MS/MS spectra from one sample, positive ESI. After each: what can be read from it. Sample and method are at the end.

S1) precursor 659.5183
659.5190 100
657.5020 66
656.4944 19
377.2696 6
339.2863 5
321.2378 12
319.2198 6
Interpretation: Composition C39H72NaO6+; not identified further. RT 664 s.

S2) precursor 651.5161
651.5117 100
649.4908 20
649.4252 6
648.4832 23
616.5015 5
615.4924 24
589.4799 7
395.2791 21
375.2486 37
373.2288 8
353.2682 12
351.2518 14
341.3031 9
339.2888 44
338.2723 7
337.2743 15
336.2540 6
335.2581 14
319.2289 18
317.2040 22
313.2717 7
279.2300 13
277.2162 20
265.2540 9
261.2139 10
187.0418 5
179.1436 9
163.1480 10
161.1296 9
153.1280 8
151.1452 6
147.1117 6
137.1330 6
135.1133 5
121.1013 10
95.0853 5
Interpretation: Mass differences fit 2 H2O to 615.4924. Small ions: 163.1480 C12H19+, 147.1117 C6H15N2O2+, 137.1330 C10H17+, 121.1013 C9H13+, 95.0853 C7H11+. RT 651 s.

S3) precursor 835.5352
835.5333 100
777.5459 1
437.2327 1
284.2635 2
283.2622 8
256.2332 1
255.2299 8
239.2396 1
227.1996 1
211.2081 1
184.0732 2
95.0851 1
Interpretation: Ion formula probably C43H80O13P+. A better scan would help confirm this. Estimated probability 0.74. RT 661 s.
Assigned peaks: 835.5333: C43H80O13P+ precursor; 283.2622: C18H35O2+; 227.1996: C14H27O2+; 95.0851: C7H11+

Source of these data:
Source given for the study: food metagenome
MS platform: maXis
Run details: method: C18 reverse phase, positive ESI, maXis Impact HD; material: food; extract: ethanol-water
Title: GFOP - Food - Plate1-26;28
Accession: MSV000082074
